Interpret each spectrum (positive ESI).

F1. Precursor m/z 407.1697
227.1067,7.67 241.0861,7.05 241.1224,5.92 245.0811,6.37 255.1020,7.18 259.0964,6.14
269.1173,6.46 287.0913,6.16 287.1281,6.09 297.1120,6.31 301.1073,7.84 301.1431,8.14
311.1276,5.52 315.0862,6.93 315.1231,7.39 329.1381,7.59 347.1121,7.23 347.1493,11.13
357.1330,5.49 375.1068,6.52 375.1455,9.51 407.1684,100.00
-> Likely formula C21H26O8 ([M+H]+, ion C21H27O8+). (p = 0.83). Observed at 8.7 min.
Peak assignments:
407.1684: precursor
375.1455: C20H23O7+ loss of CH4O
357.1330: C20H21O6+ loss of CH6O2
347.1493: C19H23O6+ loss of C2H4O2
347.1121: C18H19O7+ loss of C3H8O
329.1381: C19H21O5+ loss of C2H6O3
315.1231: C18H19O5+ loss of C3H8O3
311.1276: C19H19O4+ loss of C2H8O4
301.1431: C18H21O4+ loss of C3H6O4
301.1073: C17H17O5+ loss of C4H10O3
297.1120: C18H17O4+ loss of C3H10O4
287.1281: C17H19O4+ loss of C4H8O4
287.0913: C16H15O5+ loss of C5H12O3
269.1173: C17H17O3+ loss of C4H10O5
259.0964: C15H15O4+ loss of C6H12O4
255.1020: C16H15O3+ loss of C5H12O5
245.0811: C14H13O4+ loss of C7H14O4
241.1224: C16H17O2+ loss of C5H10O6
241.0861: C15H13O3+ loss of C6H14O5
227.1067: C15H15O2+ loss of C6H12O6
Candidates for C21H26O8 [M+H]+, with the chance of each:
0.30 Ailantinol A, COC(=O)C(C)C1CC(=O)OC2CC3C(C)=CC(=O)C(O)C3(C)C3C(=O)OCC213
0.03 COC(=O)CC1C(C)C(=O)OC2CC3C(C)=CC(=O)C(O)C3(C)C3C(=O)OCC213
0.67 something else

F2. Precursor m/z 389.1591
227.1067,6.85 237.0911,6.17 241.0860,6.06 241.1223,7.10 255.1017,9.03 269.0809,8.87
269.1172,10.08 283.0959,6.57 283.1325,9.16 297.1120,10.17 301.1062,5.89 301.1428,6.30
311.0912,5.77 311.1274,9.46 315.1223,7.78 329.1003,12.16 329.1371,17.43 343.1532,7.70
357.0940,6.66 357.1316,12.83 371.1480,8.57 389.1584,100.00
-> Composition C21H25O7+; not identified further. (p = 0.99). Observed at 9.0 min.
Peak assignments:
389.1584: precursor
315.1223: C18H19O5+ loss of C3H6O2
311.1274: C19H19O4+ loss of C2H6O3
311.0912: C18H15O5+ loss of C3H10O2
301.1428: C18H21O4+ loss of C3H4O3
297.1120: C18H17O4+ loss of C3H8O3
283.1325: C18H19O3+ loss of C3H6O4
283.0959: C17H15O4+ loss of C4H10O3
269.1172: C17H17O3+ loss of C4H8O4
269.0809: C16H13O4+ loss of C5H12O3
255.1017: C16H15O3+ loss of C5H10O4
241.1223: C16H17O2+ loss of C5H8O5
241.0860: C15H13O3+ loss of C6H12O4
237.0911: C16H13O2+ loss of C5H12O5
227.1067: C15H15O2+ loss of C6H10O5

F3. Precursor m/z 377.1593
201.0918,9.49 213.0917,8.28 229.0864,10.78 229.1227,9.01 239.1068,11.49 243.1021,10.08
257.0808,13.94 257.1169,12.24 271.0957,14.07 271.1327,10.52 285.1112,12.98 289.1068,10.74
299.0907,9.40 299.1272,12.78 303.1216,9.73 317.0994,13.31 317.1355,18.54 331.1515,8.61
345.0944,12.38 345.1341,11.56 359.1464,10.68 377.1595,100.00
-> Composition C20H25O7+; not identified further. (p = 0.99). Observed at 8.2 min.
Peak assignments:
377.1595: precursor
345.1341: C19H21O6+ loss of CH4O
299.1272: C18H19O4+ loss of C2H6O3
289.1068: C16H17O5+ loss of C4H8O2
271.1327: C17H19O3+ loss of C3H6O4
257.1169: C16H17O3+ loss of C4H8O4
257.0808: C15H13O4+ loss of C5H12O3
243.1021: C15H15O3+ loss of C5H10O4
239.1068: C16H15O2+ loss of C4H10O5
229.1227: C15H17O2+ loss of C5H8O5
229.0864: C14H13O3+ loss of C6H12O4
213.0917: C14H13O2+ loss of C6H12O5
201.0918: C13H13O2+ loss of C7H12O5

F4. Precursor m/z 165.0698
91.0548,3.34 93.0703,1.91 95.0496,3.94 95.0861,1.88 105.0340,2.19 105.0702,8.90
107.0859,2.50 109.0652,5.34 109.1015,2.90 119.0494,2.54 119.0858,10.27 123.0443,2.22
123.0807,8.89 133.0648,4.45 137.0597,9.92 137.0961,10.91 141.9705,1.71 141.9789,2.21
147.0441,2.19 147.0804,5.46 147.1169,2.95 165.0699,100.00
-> By mass alone: 91.0548 C7H7+. Commonly read as 91.0548 (benzyl or tropylium), though other structures fit. No formula scored well. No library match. Observed at 8.6 min.

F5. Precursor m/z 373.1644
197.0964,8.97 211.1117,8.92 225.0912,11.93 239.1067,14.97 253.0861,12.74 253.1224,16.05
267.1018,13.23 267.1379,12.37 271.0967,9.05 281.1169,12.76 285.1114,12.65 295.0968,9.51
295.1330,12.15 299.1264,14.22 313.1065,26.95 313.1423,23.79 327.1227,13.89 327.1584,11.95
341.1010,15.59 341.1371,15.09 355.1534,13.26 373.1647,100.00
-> Best ion formula, uncertain: C21H25O6+. (p = 0.88). Observed at 8.7 min.
Peak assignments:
373.1647: precursor
355.1534: C21H23O5+ loss of H2O
327.1227: C19H19O5+ loss of C2H6O
313.1065: C18H17O5+ loss of C3H8O
295.1330: C19H19O3+ loss of C2H6O3
295.0968: C18H15O4+ loss of C3H10O2
281.1169: C18H17O3+ loss of C3H8O3
271.0967: C16H15O4+ loss of C5H10O2
267.1379: C18H19O2+ loss of C3H6O4
267.1018: C17H15O3+ loss of C4H10O3
253.1224: C17H17O2+ loss of C4H8O4
253.0861: C16H13O3+ loss of C5H12O3
239.1067: C16H15O2+ loss of C5H10O4
225.0912: C15H13O2+ loss of C6H12O4
211.1117: C15H15O+ loss of C6H10O5
197.0964: C14H13O+ loss of C7H12O5

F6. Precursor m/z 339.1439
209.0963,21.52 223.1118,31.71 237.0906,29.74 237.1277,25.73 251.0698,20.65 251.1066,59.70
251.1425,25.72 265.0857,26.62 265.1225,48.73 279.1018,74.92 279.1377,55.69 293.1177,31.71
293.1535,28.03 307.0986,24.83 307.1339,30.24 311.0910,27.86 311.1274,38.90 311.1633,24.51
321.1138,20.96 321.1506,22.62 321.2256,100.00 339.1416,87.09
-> Best ion formula, uncertain: C17H23O7+. Another ion of the same compound would help confirm this. Observed at 8.1 min.

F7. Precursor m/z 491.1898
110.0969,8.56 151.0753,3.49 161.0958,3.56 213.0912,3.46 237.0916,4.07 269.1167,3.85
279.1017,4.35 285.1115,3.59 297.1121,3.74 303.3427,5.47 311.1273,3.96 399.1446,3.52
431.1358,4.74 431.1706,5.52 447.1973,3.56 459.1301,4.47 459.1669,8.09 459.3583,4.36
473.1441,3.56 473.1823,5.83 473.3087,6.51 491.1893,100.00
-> Best ion formula, uncertain: C25H31O10+. This scan alone may not settle the call. (p = 0.78). Observed at 8.7 min.
Peak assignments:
491.1893: precursor
473.1823: C25H29O9+ loss of H2O
459.1669: C24H27O9+ loss of CH4O
431.1706: C23H27O8+ loss of C2H4O2
431.1358: C22H23O9+ loss of C3H8O
399.1446: C22H23O7+ loss of C3H8O3
311.1273: C19H19O4+ loss of C6H12O6
297.1121: C18H17O4+ loss of C7H14O6
279.1017: C18H15O3+
269.1167: C17H17O3+
237.0916: C16H13O2+
213.0912: C14H13O2+
161.0958: C11H13O+
151.0753: C9H11O2+

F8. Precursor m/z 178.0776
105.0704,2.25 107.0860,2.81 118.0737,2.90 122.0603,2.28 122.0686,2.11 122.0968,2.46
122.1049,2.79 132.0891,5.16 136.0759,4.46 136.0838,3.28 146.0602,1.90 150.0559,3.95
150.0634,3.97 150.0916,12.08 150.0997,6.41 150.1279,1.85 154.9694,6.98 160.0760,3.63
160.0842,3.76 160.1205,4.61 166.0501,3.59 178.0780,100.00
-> No formula scored well. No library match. Observed at 8.1 min.

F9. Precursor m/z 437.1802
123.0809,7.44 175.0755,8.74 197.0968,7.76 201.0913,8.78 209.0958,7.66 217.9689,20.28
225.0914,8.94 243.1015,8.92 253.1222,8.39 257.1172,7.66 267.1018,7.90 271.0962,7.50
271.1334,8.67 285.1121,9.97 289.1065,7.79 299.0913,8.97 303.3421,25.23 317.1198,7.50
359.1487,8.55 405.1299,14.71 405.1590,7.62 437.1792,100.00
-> Best ion formula, uncertain: C22H29O9+. This scan alone may not settle the call. (p = 0.84). Observed at 8.2 min.
Peak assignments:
437.1792: precursor
359.1487: C20H23O6+ loss of C2H6O3
289.1065: C16H17O5+ loss of C6H12O4
285.1121: C17H17O4+ loss of C5H12O5
271.1334: C17H19O3+ loss of C5H10O6
271.0962: C16H15O4+ loss of C6H14O5
257.1172: C16H17O3+ loss of C6H12O6
253.1222: C17H17O2+ loss of C5H12O7
243.1015: C15H15O3+ loss of C7H14O6
225.0914: C15H13O2+
209.0958: C15H13O+
201.0913: C13H13O2+
197.0968: C14H13O+
175.0755: C11H11O2+
123.0809: C8H11O+

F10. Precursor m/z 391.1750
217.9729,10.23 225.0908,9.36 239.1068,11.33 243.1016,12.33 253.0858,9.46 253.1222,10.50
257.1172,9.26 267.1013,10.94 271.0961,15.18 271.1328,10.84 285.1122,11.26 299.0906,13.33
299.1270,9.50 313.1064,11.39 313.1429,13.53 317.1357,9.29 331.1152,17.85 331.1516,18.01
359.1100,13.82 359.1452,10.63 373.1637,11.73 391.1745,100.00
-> Likely formula C21H26O7 ([M+H]+, ion C21H27O7+). (p = 0.92). Observed at 9.0 min.
Peak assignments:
391.1745: precursor
313.1429: C19H21O4+ loss of C2H6O3
313.1064: C18H17O5+ loss of C3H10O2
285.1122: C17H17O4+ loss of C4H10O3
271.1328: C17H19O3+ loss of C4H8O4
271.0961: C16H15O4+ loss of C5H12O3
257.1172: C16H17O3+ loss of C5H10O4
253.1222: C17H17O2+ loss of C4H10O5
243.1016: C15H15O3+ loss of C6H12O4
239.1068: C16H15O2+ loss of C5H12O5
225.0908: C15H13O2+ loss of C6H14O5

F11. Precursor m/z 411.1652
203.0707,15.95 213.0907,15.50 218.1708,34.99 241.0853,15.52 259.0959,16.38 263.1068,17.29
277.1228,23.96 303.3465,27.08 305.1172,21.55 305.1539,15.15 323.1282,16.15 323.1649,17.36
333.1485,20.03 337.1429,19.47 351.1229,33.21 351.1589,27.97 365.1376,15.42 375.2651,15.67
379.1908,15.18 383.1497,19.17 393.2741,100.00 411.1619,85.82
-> Best ion formula, uncertain: C20H27O9+. Another ion of the same compound would help confirm this. Observed at 8.4 min.

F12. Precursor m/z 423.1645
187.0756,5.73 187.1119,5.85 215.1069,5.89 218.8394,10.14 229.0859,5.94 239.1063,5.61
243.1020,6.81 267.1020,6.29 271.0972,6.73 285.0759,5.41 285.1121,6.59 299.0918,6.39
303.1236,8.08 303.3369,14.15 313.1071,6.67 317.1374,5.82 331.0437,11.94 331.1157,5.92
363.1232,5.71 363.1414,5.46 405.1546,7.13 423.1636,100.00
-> Best ion formula, uncertain: C21H27O9+. (p = 0.79). Observed at 8.4 min.
Peak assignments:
423.1636: precursor
405.1546: C21H25O8+ loss of H2O
313.1071: C18H17O5+ loss of C3H10O4
303.1236: C17H19O5+ loss of C4H8O4
285.1121: C17H17O4+ loss of C4H10O5
271.0972: C16H15O4+ loss of C5H12O5
243.1020: C15H15O3+ loss of C6H12O6
239.1063: C16H15O2+ loss of C5H12O7
229.0859: C14H13O3+ loss of C7H14O6
215.1069: C14H15O2+
187.1119: C13H15O+
187.0756: C12H11O2+

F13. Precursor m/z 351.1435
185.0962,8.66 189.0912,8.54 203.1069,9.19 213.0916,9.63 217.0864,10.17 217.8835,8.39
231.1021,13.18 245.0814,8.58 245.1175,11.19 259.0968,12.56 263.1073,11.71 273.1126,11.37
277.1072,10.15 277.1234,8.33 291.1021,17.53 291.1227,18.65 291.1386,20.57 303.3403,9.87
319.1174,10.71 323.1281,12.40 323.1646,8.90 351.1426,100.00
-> Best ion formula, uncertain: C18H23O7+. (p = 0.64). Observed at 8.7 min.
Peak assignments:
351.1426: precursor
319.1174: C17H19O6+ loss of CH4O
291.1227: C16H19O5+ loss of C2H4O2
277.1072: C15H17O5+ loss of C3H6O2
273.1126: C16H17O4+ loss of C2H6O3
259.0968: C15H15O4+ loss of C3H8O3
245.1175: C15H17O3+ loss of C3H6O4
245.0814: C14H13O4+ loss of C4H10O3
231.1021: C14H15O3+ loss of C4H8O4
217.0864: C13H13O3+ loss of C5H10O4
213.0916: C14H13O2+ loss of C4H10O5
203.1069: C13H15O2+ loss of C5H8O5
189.0912: C12H13O2+ loss of C6H10O5
185.0962: C13H13O+ loss of C5H10O6

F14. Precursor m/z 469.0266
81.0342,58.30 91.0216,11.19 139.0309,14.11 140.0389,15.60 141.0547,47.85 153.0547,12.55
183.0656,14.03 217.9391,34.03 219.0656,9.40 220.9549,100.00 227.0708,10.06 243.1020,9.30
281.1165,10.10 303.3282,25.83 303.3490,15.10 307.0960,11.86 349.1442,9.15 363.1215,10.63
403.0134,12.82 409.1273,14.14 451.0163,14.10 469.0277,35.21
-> Precursor loses H2O to 451.0163. By mass alone: 153.0547 C8H9O3+, 141.0547 C7H9O3+, 81.0342 C5H5O+. No formula scored well. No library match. Observed at 8.2 min.

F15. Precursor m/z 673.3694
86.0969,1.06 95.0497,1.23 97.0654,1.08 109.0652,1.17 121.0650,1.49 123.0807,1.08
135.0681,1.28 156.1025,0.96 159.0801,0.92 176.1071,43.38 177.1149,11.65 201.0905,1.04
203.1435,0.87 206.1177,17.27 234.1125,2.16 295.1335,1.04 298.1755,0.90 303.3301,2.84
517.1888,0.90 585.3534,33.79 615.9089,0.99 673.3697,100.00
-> Ranked ion formulas (unconfirmed): C36H53N2O10+ (score 0.09, explains 85%). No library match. Observed at 8.5 min.

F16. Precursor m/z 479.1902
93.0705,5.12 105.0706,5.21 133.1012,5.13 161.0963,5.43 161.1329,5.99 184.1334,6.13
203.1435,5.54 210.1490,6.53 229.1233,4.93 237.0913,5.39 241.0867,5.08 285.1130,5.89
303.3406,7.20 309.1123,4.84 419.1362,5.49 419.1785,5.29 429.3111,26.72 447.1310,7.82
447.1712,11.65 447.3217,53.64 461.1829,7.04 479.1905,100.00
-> Best ion formula, uncertain: C24H31O10+. This scan alone may not settle the call. Observed at 8.3 min.

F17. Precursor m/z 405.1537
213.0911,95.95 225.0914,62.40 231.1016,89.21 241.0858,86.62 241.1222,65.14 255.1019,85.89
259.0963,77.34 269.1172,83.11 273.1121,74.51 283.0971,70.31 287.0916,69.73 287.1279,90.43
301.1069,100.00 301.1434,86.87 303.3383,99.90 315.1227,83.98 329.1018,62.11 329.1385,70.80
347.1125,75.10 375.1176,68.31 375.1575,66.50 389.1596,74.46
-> Best ion formula, uncertain: C21H25O8+. (p = 0.57). Observed at 8.1 min.
Peak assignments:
347.1125: C18H19O7+ loss of C3H6O
329.1385: C19H21O5+ loss of C2H4O3
329.1018: C18H17O6+ loss of C3H8O2
315.1227: C18H19O5+ loss of C3H6O3
301.1434: C18H21O4+ loss of C3H4O4
301.1069: C17H17O5+ loss of C4H8O3
287.1279: C17H19O4+ loss of C4H6O4
287.0916: C16H15O5+ loss of C5H10O3
283.0971: C17H15O4+ loss of C4H10O4
273.1121: C16H17O4+ loss of C5H8O4
269.1172: C17H17O3+ loss of C4H8O5
259.0963: C15H15O4+ loss of C6H10O4
255.1019: C16H15O3+ loss of C5H10O5
241.1222: C16H17O2+ loss of C5H8O6
241.0858: C15H13O3+ loss of C6H12O5
231.1016: C14H15O3+ loss of C7H10O5
225.0914: C15H13O2+ loss of C6H12O6
213.0911: C14H13O2+ loss of C7H12O6

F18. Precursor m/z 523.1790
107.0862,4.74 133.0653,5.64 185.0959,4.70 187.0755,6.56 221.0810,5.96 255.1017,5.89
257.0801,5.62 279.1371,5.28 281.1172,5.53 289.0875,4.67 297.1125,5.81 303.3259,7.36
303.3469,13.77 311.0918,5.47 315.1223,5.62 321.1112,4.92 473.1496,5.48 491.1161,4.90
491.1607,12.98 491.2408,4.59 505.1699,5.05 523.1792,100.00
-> Best ion formula, uncertain: C23H32NaO12+. Observed at 8.2 min.

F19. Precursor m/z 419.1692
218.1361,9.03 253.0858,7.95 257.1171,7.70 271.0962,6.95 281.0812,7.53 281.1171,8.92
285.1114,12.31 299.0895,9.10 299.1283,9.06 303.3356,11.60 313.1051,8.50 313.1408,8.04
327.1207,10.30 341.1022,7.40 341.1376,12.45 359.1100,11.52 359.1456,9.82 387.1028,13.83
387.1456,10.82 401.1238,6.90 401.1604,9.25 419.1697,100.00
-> Likely formula C22H26O8 ([M+H]+, ion C22H27O8+). This scan alone may not settle the call. (p = 0.80). Observed at 8.2 min.
Peak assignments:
419.1697: precursor
401.1604: C22H25O7+ loss of H2O
387.1456: C21H23O7+ loss of CH4O
341.1022: C19H17O6+ loss of C3H10O2
299.1283: C18H19O4+ loss of C4H8O4
281.1171: C18H17O3+ loss of C4H10O5
271.0962: C16H15O4+ loss of C6H12O4
257.1171: C16H17O3+ loss of C6H10O5
253.0858: C16H13O3+ loss of C6H14O5

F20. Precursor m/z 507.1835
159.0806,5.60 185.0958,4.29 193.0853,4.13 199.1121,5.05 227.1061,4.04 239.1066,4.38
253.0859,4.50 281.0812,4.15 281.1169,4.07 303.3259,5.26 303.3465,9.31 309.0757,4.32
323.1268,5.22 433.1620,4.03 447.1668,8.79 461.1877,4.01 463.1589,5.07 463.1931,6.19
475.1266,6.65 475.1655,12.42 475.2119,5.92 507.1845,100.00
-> Best ion formula, uncertain: C23H32NaO11+. (p = 0.81). Observed at 8.1 min.
Peak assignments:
507.1845: precursor
463.1931: C22H32NaO9+ loss of CO2
447.1668: C23H27O9+ loss of H5NaO2
323.1268: C18H20NaO4+ loss of C5H12O7
253.0859: C16H13O3+
239.1066: C16H15O2+
199.1121: C14H15O+
185.0958: C13H13O+
159.0806: C11H11O+

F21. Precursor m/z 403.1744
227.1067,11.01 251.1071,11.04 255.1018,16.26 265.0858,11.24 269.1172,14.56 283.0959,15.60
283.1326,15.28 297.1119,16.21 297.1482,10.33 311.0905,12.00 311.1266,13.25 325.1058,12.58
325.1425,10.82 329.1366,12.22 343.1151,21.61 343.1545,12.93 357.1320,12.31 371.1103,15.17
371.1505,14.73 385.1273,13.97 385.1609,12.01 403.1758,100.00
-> Composition C22H27O7+; not identified further. (p = 0.94). Observed at 8.3 min.
Peak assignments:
403.1758: precursor
371.1505: C21H23O6+ loss of CH4O
343.1545: C20H23O5+ loss of C2H4O2
297.1482: C19H21O3+ loss of C3H6O4
297.1119: C18H17O4+ loss of C4H10O3
283.1326: C18H19O3+ loss of C4H8O4
283.0959: C17H15O4+ loss of C5H12O3
269.1172: C17H17O3+ loss of C5H10O4
255.1018: C16H15O3+ loss of C6H12O4
251.1071: C17H15O2+ loss of C5H12O5
227.1067: C15H15O2+ loss of C7H12O5

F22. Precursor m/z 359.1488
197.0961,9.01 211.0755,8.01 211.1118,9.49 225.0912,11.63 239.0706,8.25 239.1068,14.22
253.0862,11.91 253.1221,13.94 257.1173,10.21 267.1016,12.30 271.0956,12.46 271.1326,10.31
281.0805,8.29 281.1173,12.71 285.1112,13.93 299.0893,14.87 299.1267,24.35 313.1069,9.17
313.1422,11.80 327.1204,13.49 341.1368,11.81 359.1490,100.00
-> Composition C20H23O6+; not identified further. (p = 1.00). Observed at 8.3 min.
Peak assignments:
359.1490: precursor
313.1069: C18H17O5+ loss of C2H6O
281.1173: C18H17O3+ loss of C2H6O3
281.0805: C17H13O4+ loss of C3H10O2
271.1326: C17H19O3+ loss of C3H4O3
267.1016: C17H15O3+ loss of C3H8O3
257.1173: C16H17O3+ loss of C4H6O3
253.1221: C17H17O2+ loss of C3H6O4
253.0862: C16H13O3+ loss of C4H10O3
239.1068: C16H15O2+ loss of C4H8O4
239.0706: C15H11O3+ loss of C5H12O3
225.0912: C15H13O2+ loss of C5H10O4
211.1118: C15H15O+ loss of C5H8O5
211.0755: C14H11O2+ loss of C6H12O4
197.0961: C14H13O+ loss of C6H10O5

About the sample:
Listed for the study as a whole: Synechococcus, environmental samples
Instrument: Orbitrap QExactive HF
Preparation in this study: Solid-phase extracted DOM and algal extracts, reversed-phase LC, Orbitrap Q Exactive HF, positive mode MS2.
Material: mixture of algal extract and marine DOM
Study: DOM Interlab-LCMS 2021 - lab15
Tags: DOM, Interlab Study
Accession: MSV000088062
